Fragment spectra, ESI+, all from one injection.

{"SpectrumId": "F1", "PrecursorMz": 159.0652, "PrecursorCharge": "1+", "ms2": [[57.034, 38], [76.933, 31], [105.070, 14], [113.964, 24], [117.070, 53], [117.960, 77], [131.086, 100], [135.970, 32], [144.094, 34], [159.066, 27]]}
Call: Ion formula probably C7H11O4+. This scan alone may not settle the call. RT 4.2 min.

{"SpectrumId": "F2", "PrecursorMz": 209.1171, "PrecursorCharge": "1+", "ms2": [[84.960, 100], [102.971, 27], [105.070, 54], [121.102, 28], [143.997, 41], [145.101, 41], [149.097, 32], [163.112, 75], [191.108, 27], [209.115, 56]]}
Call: Precursor loses H2O to 191.108, CH2O2 to 163.112, C2H4O2 to 149.097, CH2O2 + H2O to 145.101. The ion is C12H17O3+. Confidence 1.00. RT 4.2 min.

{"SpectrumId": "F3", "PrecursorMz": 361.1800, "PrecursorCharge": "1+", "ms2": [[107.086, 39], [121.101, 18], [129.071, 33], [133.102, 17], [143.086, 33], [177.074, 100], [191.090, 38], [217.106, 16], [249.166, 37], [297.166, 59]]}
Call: Ion formula probably C24H25O3+. Possibly formed in the source. RT 4.2 min.

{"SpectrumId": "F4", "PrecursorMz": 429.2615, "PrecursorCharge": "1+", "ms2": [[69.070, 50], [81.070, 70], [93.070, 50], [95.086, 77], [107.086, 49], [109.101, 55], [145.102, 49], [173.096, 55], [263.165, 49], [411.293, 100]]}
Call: Fragments with one fitting formula: 109.101 C8H13+, 95.086 C7H11+, 93.070 C7H9+, 81.070 C6H9+, 69.070 C5H9+. RT 4.2 min.

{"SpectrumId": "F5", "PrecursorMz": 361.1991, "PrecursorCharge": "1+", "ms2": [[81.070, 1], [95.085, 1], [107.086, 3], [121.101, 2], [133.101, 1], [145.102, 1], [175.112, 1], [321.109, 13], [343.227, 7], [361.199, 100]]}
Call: Ion formula probably C19H30NaO5+. This scan alone may not settle the call. RT 4.3 min.

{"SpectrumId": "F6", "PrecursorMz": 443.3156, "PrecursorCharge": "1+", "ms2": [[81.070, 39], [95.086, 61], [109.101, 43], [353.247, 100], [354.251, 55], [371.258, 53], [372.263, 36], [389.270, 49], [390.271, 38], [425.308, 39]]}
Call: The ion is C28H43O4+. This scan alone may not settle the call. Confidence 0.98. RT 4.3 min.

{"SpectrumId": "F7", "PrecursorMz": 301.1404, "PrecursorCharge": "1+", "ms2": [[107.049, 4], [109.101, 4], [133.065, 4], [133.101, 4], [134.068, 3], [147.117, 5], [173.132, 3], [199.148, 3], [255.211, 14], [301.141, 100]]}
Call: Likely formula C16H22O4 ([M+Na]+, ion C16H22NaO4+). Confidence 0.80. RT 4.3 min.

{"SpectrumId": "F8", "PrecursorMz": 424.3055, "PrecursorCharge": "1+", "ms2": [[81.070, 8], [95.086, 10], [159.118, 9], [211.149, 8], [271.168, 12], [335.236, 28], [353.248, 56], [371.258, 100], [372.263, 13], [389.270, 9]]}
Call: Likely 3-Dehydrocholic acid, CC(CCC(=O)O)C1CCC2C3C(O)CC4CC(=O)CCC4(C)C3CC(O)C12C or a close isomer (C24H38O5, [M+NH4]+). Likely class: Steroids and steroid derivatives. Confidence 0.85. RT 4.3 min.
Chance of each structure for C24H38O5 [M+NH4]+: 3-Dehydrocholic acid, CC(CCC(=O)O)C1CCC2C3C(O)CC4CC(=O)CCC4(C)C3CC(O)C12C: 38% | not listed: 62%

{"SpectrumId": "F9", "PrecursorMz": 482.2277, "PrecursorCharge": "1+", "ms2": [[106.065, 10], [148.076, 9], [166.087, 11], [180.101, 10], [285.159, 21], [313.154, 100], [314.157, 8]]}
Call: Fragments with one fitting formula: 106.065 C7H8N+. Ranked ion formulas (unconfirmed): C26H32N3O6+, score 0.29. RT 4.3 min.

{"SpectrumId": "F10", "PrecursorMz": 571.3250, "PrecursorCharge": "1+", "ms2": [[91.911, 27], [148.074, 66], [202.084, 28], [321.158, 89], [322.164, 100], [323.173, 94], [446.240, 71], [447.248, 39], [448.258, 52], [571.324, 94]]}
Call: Ion formula probably C32H44N4NaO4+. Confidence 0.66. RT 4.3 min.

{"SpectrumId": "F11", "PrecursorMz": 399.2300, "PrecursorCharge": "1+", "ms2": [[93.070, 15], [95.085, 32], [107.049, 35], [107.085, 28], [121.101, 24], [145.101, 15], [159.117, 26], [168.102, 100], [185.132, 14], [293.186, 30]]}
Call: Likely formula C23H30N2O4 ([M+H]+, ion C23H31N2O4+). This scan alone may not settle the call. Confidence 0.73. RT 4.3 min.

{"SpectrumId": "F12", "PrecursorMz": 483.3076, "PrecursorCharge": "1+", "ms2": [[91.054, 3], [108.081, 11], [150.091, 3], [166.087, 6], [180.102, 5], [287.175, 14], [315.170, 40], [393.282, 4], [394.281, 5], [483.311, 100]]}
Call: Ion formula probably C28H44NaO5+. Another ion of the same compound would help confirm this. RT 4.3 min.

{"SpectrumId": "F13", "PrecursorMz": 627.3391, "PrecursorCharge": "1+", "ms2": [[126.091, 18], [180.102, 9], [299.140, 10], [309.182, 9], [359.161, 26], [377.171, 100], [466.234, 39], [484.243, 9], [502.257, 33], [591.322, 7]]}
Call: Ion formula probably C33H47N4O8+. Confidence 0.63. RT 4.3 min.

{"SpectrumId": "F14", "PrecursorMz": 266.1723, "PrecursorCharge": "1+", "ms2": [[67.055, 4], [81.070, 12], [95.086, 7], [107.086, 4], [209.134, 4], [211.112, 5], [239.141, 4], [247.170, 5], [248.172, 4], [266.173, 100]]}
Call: Ion formula probably C13H25NNaO3+. Another ion of the same compound would help confirm this. RT 4.3 min.

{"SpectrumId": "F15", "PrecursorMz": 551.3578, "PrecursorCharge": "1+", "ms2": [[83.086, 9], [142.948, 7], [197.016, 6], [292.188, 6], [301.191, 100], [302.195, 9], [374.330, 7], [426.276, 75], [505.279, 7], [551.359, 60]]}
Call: Ion formula probably C32H47N4O4+. Confidence 0.50. RT 4.4 min.

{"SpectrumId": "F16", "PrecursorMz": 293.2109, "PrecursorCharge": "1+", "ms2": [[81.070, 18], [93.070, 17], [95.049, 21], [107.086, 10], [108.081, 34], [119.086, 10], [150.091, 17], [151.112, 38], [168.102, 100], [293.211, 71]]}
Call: The ion is C18H29O3+. RT 4.4 min.

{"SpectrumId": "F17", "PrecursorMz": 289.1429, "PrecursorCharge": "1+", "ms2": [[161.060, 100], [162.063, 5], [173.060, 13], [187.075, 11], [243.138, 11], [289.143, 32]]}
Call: Precursor loses CH2O2 to 243.138. [M+H]+ of C17H20O4; best candidate, uncertain: CC1(C(=O)O)CCCC2(C)c3ccc(O)cc3C(=O)CC12. Likely class: Prenol lipids. Confidence 0.66. RT 4.4 min.
Chance of each structure for C17H20O4 [M+H]+: CC1(C(=O)O)CCCC2(C)c3ccc(O)cc3C(=O)CC12: 66% | CC1(C(=O)O)CCCC2(C)c3cc(O)ccc3C(=O)CC12 (in silico): 3% | not listed: 31%

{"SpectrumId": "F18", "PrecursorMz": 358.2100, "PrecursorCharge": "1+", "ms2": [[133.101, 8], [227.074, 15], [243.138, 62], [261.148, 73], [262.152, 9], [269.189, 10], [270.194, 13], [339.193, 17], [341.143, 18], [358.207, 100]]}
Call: Fragments with one fitting formula: 133.101 C10H13+. RT 4.4 min.

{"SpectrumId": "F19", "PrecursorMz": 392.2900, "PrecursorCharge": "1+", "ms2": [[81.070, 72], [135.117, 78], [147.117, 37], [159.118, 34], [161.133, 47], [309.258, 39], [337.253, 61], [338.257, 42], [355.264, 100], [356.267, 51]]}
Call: Fragments with one fitting formula: 161.133 C12H17+, 159.118 C12H15+, 147.117 C11H15+, 135.117 C10H15+, 81.070 C6H9+. RT 4.4 min.

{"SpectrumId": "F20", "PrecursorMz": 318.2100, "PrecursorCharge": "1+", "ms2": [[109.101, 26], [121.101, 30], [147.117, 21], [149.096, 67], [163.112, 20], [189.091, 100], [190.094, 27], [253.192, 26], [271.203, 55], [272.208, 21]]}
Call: Fragments with one fitting formula: 109.101 C8H13+. RT 4.4 min.

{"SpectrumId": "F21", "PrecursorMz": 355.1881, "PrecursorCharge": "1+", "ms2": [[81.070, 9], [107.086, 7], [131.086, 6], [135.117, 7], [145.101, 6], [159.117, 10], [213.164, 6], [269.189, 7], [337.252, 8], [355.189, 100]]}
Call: Precursor loses C3H2O3 to 269.189. Likely formula C20H28O4 ([M+Na]+, ion C20H28NaO4+). Confidence 0.76. RT 4.4 min.

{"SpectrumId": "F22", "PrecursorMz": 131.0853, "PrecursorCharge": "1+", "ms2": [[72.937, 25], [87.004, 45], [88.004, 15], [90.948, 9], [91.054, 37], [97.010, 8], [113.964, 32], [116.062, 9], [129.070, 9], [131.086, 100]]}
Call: Ion formula probably C10H11+. RT 4.4 min.

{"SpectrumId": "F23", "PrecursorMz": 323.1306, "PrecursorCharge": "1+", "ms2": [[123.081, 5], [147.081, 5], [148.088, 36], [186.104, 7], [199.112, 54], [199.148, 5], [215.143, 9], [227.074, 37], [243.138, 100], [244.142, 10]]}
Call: Ranked ion formulas (unconfirmed): C17H23O4S+, score 0.72. RT 4.4 min.

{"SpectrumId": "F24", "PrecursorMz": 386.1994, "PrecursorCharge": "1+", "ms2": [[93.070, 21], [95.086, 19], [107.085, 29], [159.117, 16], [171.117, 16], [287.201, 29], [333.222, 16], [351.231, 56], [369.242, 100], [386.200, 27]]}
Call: Fragments with one fitting formula: 171.117 C13H15+, 159.117 C12H15+, 107.085 C8H11+, 95.086 C7H11+, 93.070 C7H9+. RT 4.4 min.

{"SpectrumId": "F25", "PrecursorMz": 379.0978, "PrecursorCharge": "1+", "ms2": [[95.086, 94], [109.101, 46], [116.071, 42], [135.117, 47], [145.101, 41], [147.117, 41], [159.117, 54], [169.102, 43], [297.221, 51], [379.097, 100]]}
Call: Likely formula C17H24O5S ([M+K]+, ion C17H24KO5S+). Another ion of the same compound would help confirm this. Confidence 0.84. RT 4.4 min.

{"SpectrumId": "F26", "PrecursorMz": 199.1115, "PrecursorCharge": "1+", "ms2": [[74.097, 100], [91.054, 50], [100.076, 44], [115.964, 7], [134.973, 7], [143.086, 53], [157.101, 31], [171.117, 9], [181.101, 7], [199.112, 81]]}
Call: Precursor loses C2H2O to 157.101. The ion is C14H15O+. This scan alone may not settle the call. RT 4.4 min.

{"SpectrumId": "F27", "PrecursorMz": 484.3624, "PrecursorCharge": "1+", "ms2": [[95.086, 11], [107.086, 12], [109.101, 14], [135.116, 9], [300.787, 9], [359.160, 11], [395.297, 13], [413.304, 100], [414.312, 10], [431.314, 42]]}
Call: Likely formula C27H46O6 ([M+NH4]+, ion C27H50NO6+). Likely class: Steroids and steroid derivatives. Confidence 0.92. RT 4.5 min.
Chance of each structure for C27H46O6 [M+NH4]+: CC(CCC(O)C(C)C(=O)O)C1CCC2C3C(O)CC4CC(O)CCC4(C)C3CC(O)C12C: 17% | CC(CCCC(C)(O)C(=O)O)C1CCC2C3C(O)CC4CC(O)CCC4(C)C3CC(O)C12C: 9% | CC(CCCC(C)C1CCC2C3C(O)CC4CC(O)C(O)CC4(C)C3CC(O)C12C)C(=O)O: 5% | CC(CC(O)CC(C)C1CCC2C3C(O)CC4CC(O)CCC4(C)C3CC(O)C12C)C(=O)O: 4% | CC(CCC(O)C(C)C(=O)O)C1C(O)CC2C3C(O)CC4CC(O)CCC4(C)C3CCC21C: 3% | not listed: 62%

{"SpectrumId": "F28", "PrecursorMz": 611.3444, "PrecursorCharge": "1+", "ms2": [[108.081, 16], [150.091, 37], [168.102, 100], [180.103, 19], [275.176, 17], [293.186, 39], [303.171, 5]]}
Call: Ion formula probably C33H47N4O7+. Likely class: Tetrapyrroles and derivatives. Confidence 0.85. RT 4.5 min.

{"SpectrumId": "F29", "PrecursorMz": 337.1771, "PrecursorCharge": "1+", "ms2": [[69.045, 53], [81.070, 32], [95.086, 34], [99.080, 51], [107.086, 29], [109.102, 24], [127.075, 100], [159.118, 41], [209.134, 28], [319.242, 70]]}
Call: Ion formula probably C20H26NaO3+. This scan alone may not settle the call. Confidence 0.84. RT 4.5 min.

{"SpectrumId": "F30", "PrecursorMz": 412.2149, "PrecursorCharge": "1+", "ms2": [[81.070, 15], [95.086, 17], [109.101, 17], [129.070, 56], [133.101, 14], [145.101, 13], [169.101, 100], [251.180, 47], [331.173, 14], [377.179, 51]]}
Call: Precursor loses H2O + NH3 to 377.179. Likely formula C21H30O5S ([M+NH4]+, ion C21H34NO5S+). Confidence 0.78. RT 4.5 min.

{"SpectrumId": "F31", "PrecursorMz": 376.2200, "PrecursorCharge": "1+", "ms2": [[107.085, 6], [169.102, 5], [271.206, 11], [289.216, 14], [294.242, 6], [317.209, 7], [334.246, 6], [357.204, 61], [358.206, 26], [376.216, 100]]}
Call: Fragments with one fitting formula: 169.102 C13H13+, 107.085 C8H11+. RT 4.5 min.

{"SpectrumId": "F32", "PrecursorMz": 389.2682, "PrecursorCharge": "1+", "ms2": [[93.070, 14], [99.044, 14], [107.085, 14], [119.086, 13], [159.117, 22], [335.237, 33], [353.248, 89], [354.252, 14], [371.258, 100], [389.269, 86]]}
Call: Precursor loses H2O to 371.258, 2 H2O to 353.248, 3 H2O to 335.237. Likely CC(CCC(=O)O)C1CCC2C3C(O)C(O)C4CC(O)CCC4(C)C3CC(O)C12C or a close isomer (C24H40O6, [M+H-2H2O]+). Likely class: Steroids and steroid derivatives. Confidence 0.81. RT 4.5 min.
Chance of each structure: 3beta,7alpha,12alpha-Trihydroxychol-5-en-24-oic Acid, CC(CCC(=O)O)C1CCC2C3C(O)C=C4CC(O)CCC4(C)C3CC(O)C12C as [M+H-H2O]+: 11% | CC(CCC(=O)O)C1CCC2C3C(O)C(O)C4CC(O)CCC4(C)C3CC(O)C12C as [M+H-2H2O]+: 5% | CC(CCC(=O)O)C1CCC2C3C(=O)C(O)C4CC(O)CCC4(C)C3CCC12C as [M+H-H2O]+: 4% | not listed: 80%

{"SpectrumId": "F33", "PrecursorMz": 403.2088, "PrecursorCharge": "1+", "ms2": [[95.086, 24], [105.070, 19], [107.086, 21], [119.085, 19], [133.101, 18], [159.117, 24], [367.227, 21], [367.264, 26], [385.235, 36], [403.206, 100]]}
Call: Fragments with one fitting formula: 159.117 C12H15+, 119.085 C9H11+, 107.086 C8H11+, 105.070 C8H9+, 95.086 C7H11+. RT 4.5 min.

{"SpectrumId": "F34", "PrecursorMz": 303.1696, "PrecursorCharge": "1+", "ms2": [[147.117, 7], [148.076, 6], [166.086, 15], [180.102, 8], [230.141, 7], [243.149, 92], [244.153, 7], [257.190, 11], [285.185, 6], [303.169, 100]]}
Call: Precursor loses C2H4O2 to 243.149. Tentatively CCC1=C(C)C(=O)NC1=Cc1[nH]c(C)c(CCC(=O)O)c1C or a related isomer (C17H22N2O3, [M+H]+). Likely class: Tetrapyrroles and derivatives. Confidence 0.51. RT 4.5 min.
Chance of each structure for C17H22N2O3 [M+H]+: CCC1=C(C)C(=O)NC1=Cc1[nH]c(C)c(CCC(=O)O)c1C: 29% | CCC1=C(CC)C(=Cc2[nH]cc(CCC(=O)O)c2C)NC1=O: 5% | CCC1=C(C)C(=O)NC1=Cc1cc(C)c(CCCC(=O)O)[nH]1: 4% | not listed: 62%

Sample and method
Organism: Rattus norvegicus
MS platform: Q Exactive
Preparation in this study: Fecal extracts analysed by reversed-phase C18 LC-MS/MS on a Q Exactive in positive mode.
Material: feces
Treatment: prebiotic diet
Setting: chronic disruption of rhythms
Project: ONR Primary - Rat - fecal
Keywords: ONR, Stool, metabolomics, sleep, GNPS
Repository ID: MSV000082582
